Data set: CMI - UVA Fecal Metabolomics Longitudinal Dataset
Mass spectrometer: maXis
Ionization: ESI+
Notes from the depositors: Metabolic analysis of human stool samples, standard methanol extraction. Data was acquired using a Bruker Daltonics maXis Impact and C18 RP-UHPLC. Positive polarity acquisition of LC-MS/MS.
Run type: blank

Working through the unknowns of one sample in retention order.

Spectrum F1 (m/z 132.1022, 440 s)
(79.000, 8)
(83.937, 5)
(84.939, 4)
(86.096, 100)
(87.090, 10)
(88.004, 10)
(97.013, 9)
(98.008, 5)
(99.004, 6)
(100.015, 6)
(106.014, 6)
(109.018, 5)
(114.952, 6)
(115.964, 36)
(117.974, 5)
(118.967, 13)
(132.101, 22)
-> Likely formula C6H13NO2 ([M+H]+, ion C6H14NO2+). This scan alone may not settle the call.
Annotated peaks: m/z 132.101 C6H14NO2+ precursor | m/z 86.096 C5H12N+ (CH2O2 lost)
Chance of each structure for C6H13NO2 [M+H]+: Leucine, CC(C)CC(N)C(=O)O, p=0.19 | Isoleucine, CCC(C)C(N)C(=O)O, p=0.03 | something else, p=0.78

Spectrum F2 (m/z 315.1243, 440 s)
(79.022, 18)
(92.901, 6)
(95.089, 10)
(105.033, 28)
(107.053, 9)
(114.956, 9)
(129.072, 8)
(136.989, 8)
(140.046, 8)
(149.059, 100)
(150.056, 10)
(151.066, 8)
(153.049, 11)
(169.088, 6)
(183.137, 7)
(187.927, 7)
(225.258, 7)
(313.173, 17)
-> Tentatively Diethylene glycol dibenzoate, O=C(OCCOCCOC(=O)c1ccccc1)c1ccccc1 (C18H18O5, [M+H]+). This scan alone may not settle the call.
Annotated peaks: m/z 149.059 C9H9O2+ (C9H10O3 lost) | m/z 105.033 C7H5O+
Chance of each structure for C18H18O5 [M+H]+: Diethylene glycol dibenzoate, O=C(OCCOCCOC(=O)c1ccccc1)c1ccccc1, p=0.59 | something else, p=0.41

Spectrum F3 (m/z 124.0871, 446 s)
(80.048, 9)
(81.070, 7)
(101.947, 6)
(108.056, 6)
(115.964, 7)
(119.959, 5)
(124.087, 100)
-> Likely formula C6H9N3 ([M+H]+, ion C6H10N3+).

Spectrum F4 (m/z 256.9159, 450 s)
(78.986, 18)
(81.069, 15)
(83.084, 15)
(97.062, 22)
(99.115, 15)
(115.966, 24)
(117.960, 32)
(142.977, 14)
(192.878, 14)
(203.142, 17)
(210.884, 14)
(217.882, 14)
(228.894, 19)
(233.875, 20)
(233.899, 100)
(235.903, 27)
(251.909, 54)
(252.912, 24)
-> No confident formula. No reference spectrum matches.

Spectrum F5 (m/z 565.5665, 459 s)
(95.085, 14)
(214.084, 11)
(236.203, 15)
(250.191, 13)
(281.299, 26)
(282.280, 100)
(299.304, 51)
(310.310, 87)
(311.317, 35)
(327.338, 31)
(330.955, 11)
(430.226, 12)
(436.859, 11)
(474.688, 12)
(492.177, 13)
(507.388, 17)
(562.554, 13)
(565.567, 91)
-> Tentative composition C36H73N2O2+.
Annotated peaks: m/z 565.567 C36H73N2O2+ precursor | m/z 327.338 C20H43N2O+ | m/z 310.310 C20H40NO+ | m/z 299.304 C18H39N2O+ | m/z 282.280 C18H36NO+ | m/z 250.191 C16H26O2+• | m/z 95.085 C7H11+
Chance of each structure for C36H72N2O2 [M+H]+: N-[2-(hexadecanoylamino)ethyl]octadecanamide, CCCCCCCCCCCCCCCCCC(=O)NCCNC(=O)CCCCCCCCCCCCCCC, p=0.29 | N-[4-(hexadecanoylamino)butyl]hexadecanamide, CCCCCCCCCCCCCCCC(=O)NCCCCNC(=O)CCCCCCCCCCCCCCC, p=0.14 | something else, p=0.57

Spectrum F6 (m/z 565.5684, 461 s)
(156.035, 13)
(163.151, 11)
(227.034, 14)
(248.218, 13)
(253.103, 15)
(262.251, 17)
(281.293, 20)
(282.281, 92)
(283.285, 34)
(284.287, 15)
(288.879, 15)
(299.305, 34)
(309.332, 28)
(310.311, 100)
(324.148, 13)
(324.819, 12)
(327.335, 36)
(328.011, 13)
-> Tentative composition C36H73N2O2+.
Annotated peaks: m/z 327.335 C20H43N2O+ | m/z 310.311 C20H40NO+ | m/z 299.305 C18H39N2O+ | m/z 282.281 C18H36NO+ | m/z 281.293 C18H37N2+ | m/z 262.251 C18H32N+
Chance of each structure for C36H72N2O2 [M+H]+: N-[2-(hexadecanoylamino)ethyl]octadecanamide, CCCCCCCCCCCCCCCCCC(=O)NCCNC(=O)CCCCCCCCCCCCCCC, p=0.38 | N-[4-(hexadecanoylamino)butyl]hexadecanamide, CCCCCCCCCCCCCCCC(=O)NCCCCNC(=O)CCCCCCCCCCCCCCC, p=0.09 | something else, p=0.53

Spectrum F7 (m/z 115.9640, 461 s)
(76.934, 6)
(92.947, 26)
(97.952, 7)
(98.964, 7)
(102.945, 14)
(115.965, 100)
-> Reads as inorganic or metal-containing ion.

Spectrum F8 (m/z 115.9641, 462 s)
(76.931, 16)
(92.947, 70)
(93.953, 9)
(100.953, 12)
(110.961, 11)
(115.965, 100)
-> Reads as inorganic or metal-containing ion. This scan alone may not settle the call.
